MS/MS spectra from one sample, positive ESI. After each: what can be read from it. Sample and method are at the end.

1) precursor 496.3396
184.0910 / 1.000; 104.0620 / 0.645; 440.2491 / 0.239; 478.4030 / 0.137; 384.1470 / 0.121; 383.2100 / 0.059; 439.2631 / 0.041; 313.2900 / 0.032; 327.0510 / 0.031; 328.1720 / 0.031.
The ion is C24H51NO7P+. This scan alone may not settle the call. Much of the strong signal is not assigned to this ion. RT = 29.3 min

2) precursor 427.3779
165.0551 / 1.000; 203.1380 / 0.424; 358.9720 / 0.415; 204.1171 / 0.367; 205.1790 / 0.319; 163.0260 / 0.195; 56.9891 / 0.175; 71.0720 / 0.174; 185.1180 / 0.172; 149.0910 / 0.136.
Ion formula probably C26H51O4+. Much of the strong signal is not assigned to this ion. RT = 29.3 min

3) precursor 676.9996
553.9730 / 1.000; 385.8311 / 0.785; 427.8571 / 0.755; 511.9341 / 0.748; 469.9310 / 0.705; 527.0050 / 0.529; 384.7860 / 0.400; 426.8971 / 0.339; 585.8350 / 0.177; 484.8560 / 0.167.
Likely inorganic or metal-containing ion. RT = 29.3 min

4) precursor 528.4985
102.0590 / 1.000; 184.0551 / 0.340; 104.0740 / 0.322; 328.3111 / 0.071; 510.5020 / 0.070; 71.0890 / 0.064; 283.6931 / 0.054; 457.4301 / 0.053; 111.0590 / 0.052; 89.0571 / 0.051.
Ion formula probably C32H66NO4+. Much of the strong signal is not assigned to this ion. RT = 29.3 min

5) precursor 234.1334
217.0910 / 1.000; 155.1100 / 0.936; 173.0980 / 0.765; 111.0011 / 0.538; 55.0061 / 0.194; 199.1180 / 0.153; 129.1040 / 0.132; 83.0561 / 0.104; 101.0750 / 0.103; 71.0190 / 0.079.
Ion formula probably C10H20NO5+. Much of the strong signal is not assigned to this ion. RT = 29.3 min

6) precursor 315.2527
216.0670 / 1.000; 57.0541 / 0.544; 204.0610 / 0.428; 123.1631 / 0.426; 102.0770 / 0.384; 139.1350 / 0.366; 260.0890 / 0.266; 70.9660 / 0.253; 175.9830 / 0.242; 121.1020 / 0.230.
The ion is C18H35O4+. This scan alone may not settle the call. Much of the strong signal is not assigned to this ion. RT = 29.3 min

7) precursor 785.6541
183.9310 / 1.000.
Ion formula probably C45H90N2O6P+. Much of the strong signal is not assigned to this ion. RT = 29.3 min

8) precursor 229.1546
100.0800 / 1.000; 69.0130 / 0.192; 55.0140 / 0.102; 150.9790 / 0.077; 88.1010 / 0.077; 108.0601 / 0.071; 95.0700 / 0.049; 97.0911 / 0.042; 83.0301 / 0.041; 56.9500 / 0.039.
Ion formula probably C11H21N2O3+. This scan alone may not settle the call. Much of the strong signal is not assigned to this ion. RT = 29.3 min

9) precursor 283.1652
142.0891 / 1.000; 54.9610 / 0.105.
Ion formula probably C14H23N2O4+. This scan alone may not settle the call. Much of the strong signal is not assigned to this ion. RT = 29.3 min

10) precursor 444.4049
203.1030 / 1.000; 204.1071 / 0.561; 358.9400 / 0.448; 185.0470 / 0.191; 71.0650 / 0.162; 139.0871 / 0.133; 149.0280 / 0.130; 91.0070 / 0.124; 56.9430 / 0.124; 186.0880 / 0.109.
Ion formula probably C26H54NO4+. Much of the strong signal is not assigned to this ion. RT = 29.3 min

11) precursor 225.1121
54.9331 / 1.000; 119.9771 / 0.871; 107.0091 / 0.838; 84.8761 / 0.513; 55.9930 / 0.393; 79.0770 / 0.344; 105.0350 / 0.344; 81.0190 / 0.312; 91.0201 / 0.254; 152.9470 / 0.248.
The ion is C12H17O4+. This scan alone may not settle the call. Much of the strong signal is not assigned to this ion. RT = 29.3 min

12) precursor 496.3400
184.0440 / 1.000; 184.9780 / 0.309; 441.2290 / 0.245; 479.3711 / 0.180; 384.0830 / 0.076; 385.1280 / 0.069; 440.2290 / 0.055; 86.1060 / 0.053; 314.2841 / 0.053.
The ion is C24H51NO7P+. This scan alone may not settle the call. RT = 29.3 min

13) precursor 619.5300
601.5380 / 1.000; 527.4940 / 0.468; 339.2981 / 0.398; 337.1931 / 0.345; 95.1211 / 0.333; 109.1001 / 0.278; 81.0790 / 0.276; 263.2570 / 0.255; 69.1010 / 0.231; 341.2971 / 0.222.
Ion formula probably C39H71O5+. RT = 29.3 min

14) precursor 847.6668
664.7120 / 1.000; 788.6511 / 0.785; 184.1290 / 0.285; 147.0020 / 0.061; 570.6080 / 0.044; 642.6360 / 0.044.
The ion is C48H93N2NaO6P+. Another ion of the same compound would help confirm this. RT = 29.3 min

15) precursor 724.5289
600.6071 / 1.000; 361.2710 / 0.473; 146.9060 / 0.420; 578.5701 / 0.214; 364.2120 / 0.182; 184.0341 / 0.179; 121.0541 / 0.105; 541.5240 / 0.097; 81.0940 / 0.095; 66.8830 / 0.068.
Ion formula probably C41H75NO7P+. Much of the strong signal is not assigned to this ion. RT = 29.3 min

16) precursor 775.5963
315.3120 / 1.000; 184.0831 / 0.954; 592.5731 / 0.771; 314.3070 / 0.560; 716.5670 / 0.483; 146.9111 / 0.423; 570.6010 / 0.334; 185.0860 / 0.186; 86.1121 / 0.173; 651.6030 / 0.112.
Ion formula probably C42H84N2O8P+. Class: Glycerophospholipids. RT = 29.4 min.
Peak assignments: 184.0831 = C8H12N2O3+• | 651.6030 = C40H79N2O4+

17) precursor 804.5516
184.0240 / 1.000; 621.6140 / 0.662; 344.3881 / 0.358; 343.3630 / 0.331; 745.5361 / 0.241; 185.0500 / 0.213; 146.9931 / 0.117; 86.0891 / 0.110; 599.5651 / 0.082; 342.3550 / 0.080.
The ion is C46H79NO8P+. This scan alone may not settle the call. RT = 29.4 min

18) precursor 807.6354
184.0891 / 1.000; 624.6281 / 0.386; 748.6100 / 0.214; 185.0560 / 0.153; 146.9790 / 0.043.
Likely formula C45H89N2O6P ([M+Na]+, ion C45H89N2NaO6P+). This scan alone may not settle the call. RT = 29.4 min.
Peak assignments: 624.6281 = C40H82NO3+

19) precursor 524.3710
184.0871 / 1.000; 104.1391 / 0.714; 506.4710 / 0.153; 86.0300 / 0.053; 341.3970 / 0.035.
The ion is C26H55NO7P+. This scan alone may not settle the call. RT = 29.4 min.
Peak assignments: 184.0871 = C13H12O+•

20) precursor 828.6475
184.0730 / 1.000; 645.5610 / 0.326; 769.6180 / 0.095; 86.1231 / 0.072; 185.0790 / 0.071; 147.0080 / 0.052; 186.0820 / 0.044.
Ion formula probably C47H91NO8P+. Class: Glycerophospholipids. RT = 29.4 min.
Peak assignments: 184.0730 = C5H15NO4P+ | 645.5610 = C45H73O2+

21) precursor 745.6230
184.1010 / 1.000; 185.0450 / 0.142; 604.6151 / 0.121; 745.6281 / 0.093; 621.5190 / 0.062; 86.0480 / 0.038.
A weak lead: SM 37:1;O2, C42H85N2O6P, [M+H]+. RT = 29.4 min.
Peak assignments: 621.5190 = C35H74O6P+ | 745.6281 = C42H86N2O6P+ precursor

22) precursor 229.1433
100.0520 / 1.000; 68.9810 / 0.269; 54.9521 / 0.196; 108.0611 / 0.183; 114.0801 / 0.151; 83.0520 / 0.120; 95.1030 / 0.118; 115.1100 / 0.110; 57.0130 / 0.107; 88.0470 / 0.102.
Ion formula probably C12H21O4+. RT = 29.4 min

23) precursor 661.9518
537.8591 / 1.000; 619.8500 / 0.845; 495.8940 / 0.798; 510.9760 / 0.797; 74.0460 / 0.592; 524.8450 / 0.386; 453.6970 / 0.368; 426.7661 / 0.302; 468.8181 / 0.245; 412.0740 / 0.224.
Likely inorganic or metal-containing ion. RT = 29.4 min

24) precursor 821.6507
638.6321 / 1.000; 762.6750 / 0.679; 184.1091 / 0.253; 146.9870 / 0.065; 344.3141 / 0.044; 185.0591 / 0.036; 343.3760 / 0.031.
Likely formula C46H91N2O6P ([M+Na]+, ion C46H91N2NaO6P+). Class: Sphingolipids. This scan alone may not settle the call. RT = 29.4 min.
Peak assignments: 344.3141 = C20H42NO3+

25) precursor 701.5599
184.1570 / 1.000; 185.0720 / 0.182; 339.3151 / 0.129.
A weak lead: SM 34:2;O2, C39H77N2O6P, [M+H]+. This scan alone may not settle the call. RT = 29.4 min

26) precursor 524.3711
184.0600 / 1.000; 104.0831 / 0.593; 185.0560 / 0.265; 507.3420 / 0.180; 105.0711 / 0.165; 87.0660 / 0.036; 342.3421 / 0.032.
Ion formula probably C26H55NO7P+. RT = 29.4 min.
Peak assignments: 184.0600 = C8H10NO4+ | 185.0560 = C5H14O5P+ | 507.3420 = C26H52O7P+ (NH3 lost)

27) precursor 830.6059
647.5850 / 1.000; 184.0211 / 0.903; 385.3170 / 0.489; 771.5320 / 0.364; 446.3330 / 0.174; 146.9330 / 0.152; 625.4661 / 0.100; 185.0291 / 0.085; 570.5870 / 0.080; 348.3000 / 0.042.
The ion is C49H85NO7P+. Class: Glycerophospholipids. This scan alone may not settle the call. RT = 29.4 min.
Peak assignments: 771.5320 = C46H76O7P+ (C3H9N lost)

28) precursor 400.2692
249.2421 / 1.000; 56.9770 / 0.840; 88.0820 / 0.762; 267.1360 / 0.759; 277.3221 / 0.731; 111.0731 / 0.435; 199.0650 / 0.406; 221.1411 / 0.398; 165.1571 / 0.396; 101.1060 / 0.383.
Ion formula probably C21H38NO6+. Much of the strong signal is not assigned to this ion. RT = 29.4 min

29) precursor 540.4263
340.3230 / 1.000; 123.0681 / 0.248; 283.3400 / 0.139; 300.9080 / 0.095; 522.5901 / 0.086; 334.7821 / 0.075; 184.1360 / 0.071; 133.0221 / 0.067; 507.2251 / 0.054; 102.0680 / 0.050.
Ion formula probably C31H58NO6+. RT = 29.4 min

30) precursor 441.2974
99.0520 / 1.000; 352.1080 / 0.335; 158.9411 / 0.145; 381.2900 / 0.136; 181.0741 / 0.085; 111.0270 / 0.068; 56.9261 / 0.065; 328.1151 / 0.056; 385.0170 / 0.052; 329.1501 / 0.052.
Ion formula probably C26H42NaO4+. Another ion of the same compound would help confirm this. Much of the strong signal is not assigned to this ion. RT = 29.4 min

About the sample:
Organism: Homo sapiens
Instrument: Orbitrap Eclipse
Method: MS/MS in quadrupole linear ion trap
Material: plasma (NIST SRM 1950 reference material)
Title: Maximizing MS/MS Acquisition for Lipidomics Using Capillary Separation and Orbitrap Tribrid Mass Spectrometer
